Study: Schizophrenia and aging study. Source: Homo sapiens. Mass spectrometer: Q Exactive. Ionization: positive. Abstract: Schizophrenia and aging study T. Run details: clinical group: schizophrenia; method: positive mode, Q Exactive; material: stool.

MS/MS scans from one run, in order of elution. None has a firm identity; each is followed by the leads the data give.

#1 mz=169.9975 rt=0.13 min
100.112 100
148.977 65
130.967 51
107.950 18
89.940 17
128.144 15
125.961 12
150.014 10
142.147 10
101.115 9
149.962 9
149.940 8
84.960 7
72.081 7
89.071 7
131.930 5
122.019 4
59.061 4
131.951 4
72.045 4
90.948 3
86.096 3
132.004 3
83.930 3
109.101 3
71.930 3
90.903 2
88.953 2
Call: No confident formula. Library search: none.

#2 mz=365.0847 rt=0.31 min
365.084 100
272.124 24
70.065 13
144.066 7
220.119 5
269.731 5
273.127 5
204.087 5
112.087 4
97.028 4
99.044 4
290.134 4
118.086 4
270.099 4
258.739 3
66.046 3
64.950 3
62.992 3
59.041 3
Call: By mass alone: 144.066 C6H10NO3+, 118.086 C5H12NO2+, 112.087 C5H10N3+, 99.044 C5H7O2+, 97.028 C5H5O2+, 70.065 C4H8N+. No confident formula. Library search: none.

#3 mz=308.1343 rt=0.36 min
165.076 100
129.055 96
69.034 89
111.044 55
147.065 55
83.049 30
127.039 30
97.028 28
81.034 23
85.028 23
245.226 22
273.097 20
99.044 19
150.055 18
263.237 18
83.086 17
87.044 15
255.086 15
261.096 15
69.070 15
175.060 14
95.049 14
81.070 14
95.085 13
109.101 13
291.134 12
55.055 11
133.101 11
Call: Ion C12H22NO8+, likely [M+NH4]+ of C12H18O8; structure open. Estimated probability 0.73.
Fragment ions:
273.097 C12H17O7+ (H2O + NH3 lost)
261.096 C11H17O7+ (CH5NO lost)
255.086 C12H15O6+ (2 H2O + NH3 lost)
175.060 C7H11O5+
165.076 C6H13O5+
150.055 C8H8NO2+
147.065 C6H11O4+
133.101 C10H13+
129.055 C6H9O3+
127.039 C6H7O3+
111.044 C6H7O2+
109.101 C8H13+
99.044 C5H7O2+
97.028 C5H5O2+
95.085 C7H11+
95.049 C6H7O+
87.044 C4H7O2+
85.028 C4H5O2+
83.086 C6H11+
83.049 C5H7O+
81.070 C6H9+
81.034 C5H5O+
69.070 C5H9+
69.034 C4H5O+
55.055 C4H7+

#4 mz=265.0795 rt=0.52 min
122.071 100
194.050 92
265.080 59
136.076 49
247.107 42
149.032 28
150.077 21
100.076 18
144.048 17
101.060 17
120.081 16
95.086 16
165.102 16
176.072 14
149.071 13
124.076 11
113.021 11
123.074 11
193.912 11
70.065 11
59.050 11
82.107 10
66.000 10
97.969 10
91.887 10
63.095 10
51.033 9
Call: Ion formula C10H14N2NaO5+; adduct and structure open. A better scan would help confirm this.

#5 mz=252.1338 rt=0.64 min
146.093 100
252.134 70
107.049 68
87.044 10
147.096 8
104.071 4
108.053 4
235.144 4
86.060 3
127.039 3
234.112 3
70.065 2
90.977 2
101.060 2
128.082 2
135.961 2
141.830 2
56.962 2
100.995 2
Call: Ion C12H18N3O3+, likely [M+H]+ of C12H17N3O3; structure open. Estimated probability 0.84.
Fragment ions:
252.134 precursor
146.093 C5H12N3O2+
107.049 C7H7O+
104.071 C4H10NO2+
87.044 C4H7O2+

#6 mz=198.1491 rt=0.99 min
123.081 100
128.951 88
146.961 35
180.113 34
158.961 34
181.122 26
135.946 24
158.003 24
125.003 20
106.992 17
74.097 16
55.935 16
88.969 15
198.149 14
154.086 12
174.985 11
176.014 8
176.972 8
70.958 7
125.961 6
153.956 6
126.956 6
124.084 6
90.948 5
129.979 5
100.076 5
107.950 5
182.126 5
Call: Best ion formula, uncertain: C11H20NO2+. Some main peaks are unassigned, so the spectrum may be mixed.

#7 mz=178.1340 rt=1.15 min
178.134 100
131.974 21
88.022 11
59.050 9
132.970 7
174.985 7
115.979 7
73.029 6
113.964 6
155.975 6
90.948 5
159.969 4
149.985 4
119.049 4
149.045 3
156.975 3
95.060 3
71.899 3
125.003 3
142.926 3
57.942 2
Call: No confident formula. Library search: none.

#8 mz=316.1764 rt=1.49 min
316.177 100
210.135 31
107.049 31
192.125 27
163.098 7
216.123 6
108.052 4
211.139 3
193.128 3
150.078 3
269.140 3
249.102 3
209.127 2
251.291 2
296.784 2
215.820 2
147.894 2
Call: Tentative formulas, best first: C16H22N5O2+ 0.54. Top candidate: [M+H]+ of C16H21N5O2. If C16H22N5O2+: peaks explained: 269.140 C15H17N4O+, 210.135 C9H16N5O+, 192.125 C9H14N5+, 163.098 C8H11N4+, 150.078 C6H8N5+, 107.049 C7H7O+. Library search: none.

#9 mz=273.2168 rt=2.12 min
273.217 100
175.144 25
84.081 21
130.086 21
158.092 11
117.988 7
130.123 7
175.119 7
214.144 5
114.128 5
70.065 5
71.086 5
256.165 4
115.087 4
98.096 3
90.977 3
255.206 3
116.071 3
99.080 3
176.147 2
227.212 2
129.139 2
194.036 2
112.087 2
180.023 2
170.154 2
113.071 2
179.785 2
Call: Best ion formula, uncertain: C14H29N2O3+. Another ion of the same compound would help confirm this. Estimated probability 0.53.
Fragment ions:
273.217 precursor
255.206 C14H27N2O2+ (H2O lost)
227.212 C13H27N2O+ (CH2O2 lost)
214.144 C11H20NO3+ (C3H9N lost)
175.144 C8H19N2O2+ (C6H10O lost)
170.154 C10H20NO+
130.123 C7H16NO+
130.086 C6H12NO2+
129.139 C7H17N2+
116.071 C5H10NO2+
115.087 C5H11N2O+
114.128 C7H16N+
113.071 C5H9N2O+
99.080 C6H11O+
98.096 C6H12N+
84.081 C5H10N+
71.086 C5H11+
70.065 C4H8N+

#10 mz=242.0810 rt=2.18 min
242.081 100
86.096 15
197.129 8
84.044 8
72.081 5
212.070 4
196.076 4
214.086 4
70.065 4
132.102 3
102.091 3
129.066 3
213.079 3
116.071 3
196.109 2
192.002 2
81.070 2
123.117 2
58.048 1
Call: Best ion formula, uncertain: C14H12NO3+.

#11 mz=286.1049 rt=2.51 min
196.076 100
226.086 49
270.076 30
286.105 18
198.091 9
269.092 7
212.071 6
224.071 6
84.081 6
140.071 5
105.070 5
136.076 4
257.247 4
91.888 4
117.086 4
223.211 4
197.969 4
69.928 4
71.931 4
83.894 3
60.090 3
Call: Ion formula C11H21KNO5+; adduct and structure open. Another ion of the same compound would help confirm this. Some main peaks are unassigned, so the spectrum may be mixed.

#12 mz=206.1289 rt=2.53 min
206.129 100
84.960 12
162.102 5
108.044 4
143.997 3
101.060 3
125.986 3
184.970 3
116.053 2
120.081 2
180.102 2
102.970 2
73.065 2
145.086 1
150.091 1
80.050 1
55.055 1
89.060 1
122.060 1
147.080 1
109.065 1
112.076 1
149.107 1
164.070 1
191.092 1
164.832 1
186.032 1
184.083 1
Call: Best ion formula, uncertain: C11H16N3O+. This spectrum alone may not be enough to confirm it.

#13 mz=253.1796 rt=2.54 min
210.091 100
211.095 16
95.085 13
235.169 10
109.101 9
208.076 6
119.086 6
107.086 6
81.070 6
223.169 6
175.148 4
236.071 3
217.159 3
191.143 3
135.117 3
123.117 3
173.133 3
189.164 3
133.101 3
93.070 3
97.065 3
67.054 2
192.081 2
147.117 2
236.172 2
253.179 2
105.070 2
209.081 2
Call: Ion formula C15H25O3+; adduct and structure open. Some main peaks are unassigned, so the spectrum may be mixed.

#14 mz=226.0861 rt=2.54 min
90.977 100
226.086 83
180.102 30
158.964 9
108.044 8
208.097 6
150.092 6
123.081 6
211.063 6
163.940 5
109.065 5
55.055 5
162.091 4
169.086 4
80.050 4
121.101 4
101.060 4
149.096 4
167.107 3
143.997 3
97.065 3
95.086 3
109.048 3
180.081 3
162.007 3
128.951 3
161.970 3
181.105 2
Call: By mass alone: 150.092 C9H12NO+, 108.044 C6H6NO+. No confident formula. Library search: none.

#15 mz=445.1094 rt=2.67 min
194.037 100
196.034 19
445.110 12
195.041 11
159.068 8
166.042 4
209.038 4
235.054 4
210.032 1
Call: Ion C21H22ClN4O3S+, likely [M+H]+ of C21H21ClN4O3S; structure open. Estimated probability 0.79.
Fragment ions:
445.110 precursor
196.034 C13H8S+•
194.037 C10H9ClNO+
166.042 C9H9ClN+
159.068 C7H12ClN2+
Ranked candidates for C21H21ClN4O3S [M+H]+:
0.43 O=C1Cc2cc(CCN3CCN(C4=NS(=O)(=O)c5ccccc54)CC3)c(Cl)cc2N1
0.03 O=C1Cc2cc(CCN3CCN(C4=NS(=O)c5c(O)cccc54)CC3)c(Cl)cc2N1 (in silico)
0.54 not listed

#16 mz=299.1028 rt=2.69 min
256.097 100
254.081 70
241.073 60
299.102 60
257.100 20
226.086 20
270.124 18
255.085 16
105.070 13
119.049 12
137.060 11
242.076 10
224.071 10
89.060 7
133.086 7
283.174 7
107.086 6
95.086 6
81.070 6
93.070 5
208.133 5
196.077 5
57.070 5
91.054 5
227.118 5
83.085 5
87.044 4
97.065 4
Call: Neutral losses: HNCO to 256.097, CH3NO to 254.081. By mass alone: 137.060 C8H9O2+, 133.086 C6H13O3+, 107.086 C8H11+, 105.070 C8H9+, 95.086 C7H11+, 93.070 C7H9+, 89.060 C4H9O2+, 81.070 C6H9+. Tentative formulas, best first: C16H15N2O4+ 0.49. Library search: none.

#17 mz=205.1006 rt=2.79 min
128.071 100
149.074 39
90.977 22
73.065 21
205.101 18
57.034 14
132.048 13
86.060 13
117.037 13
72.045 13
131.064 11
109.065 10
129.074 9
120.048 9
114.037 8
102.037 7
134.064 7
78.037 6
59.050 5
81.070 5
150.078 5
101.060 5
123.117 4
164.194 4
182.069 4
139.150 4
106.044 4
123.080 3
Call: Ion C8H17N2O2S+, likely [M+H]+ of C8H16N2O2S; structure open. Estimated probability 0.90.
Fragment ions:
205.101 precursor
149.074 C5H13N2OS+ (C3H4O lost)
134.064 C5H12NOS+ (C3H5NO lost)
132.048 C5H10NOS+ (C3H7NO lost)
131.064 C5H11N2S+ (C3H6O2 lost)
128.071 C6H10NO2+ (C2H7NS lost)
120.048 C4H10NOS+ (C4H7NO lost)
117.037 C5H9OS+ (C3H8N2O lost)
114.037 C5H8NS+ (C3H9NO2 lost)
109.065 C7H9O+ (CH8N2OS lost)
102.037 C4H8NS+
101.060 C5H9O2+
86.060 C4H8NO+
81.070 C6H9+
78.037 C2H8NS+
73.065 C4H9O+
72.045 C3H6NO+
59.050 C3H7O+
57.034 C3H5O+
Ranked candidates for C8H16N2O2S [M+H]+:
0.10 CCC(=O)NCCC(=O)NCCS (in silico)
0.90 not listed

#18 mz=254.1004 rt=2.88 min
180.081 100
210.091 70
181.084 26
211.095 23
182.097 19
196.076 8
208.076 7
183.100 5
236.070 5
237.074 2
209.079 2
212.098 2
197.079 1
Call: [M+H]+ of C15H12N2O2; a weak lead is Carbamazepine-10,11-epoxide, NC(=O)N1c2ccccc2C2OC2c2ccccc21 or something close to it. What was isolated is the M+1 isotope of that ion. Estimated probability 0.59.

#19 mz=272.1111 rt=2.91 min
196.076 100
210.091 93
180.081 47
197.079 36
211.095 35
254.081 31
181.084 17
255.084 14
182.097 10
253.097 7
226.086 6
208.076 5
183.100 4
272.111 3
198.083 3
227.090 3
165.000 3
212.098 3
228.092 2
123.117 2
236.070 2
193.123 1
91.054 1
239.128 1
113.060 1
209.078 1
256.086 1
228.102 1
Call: [M+H]+ of C15H14N2O3, probably 10,11-Dihydro-10,11-dihydroxycarbamazepine, NC(=O)N1c2ccccc2C(O)C(O)c2ccccc21. Class: Benzazepines. What was isolated is the M+1 isotope of that ion. Estimated probability 0.74.
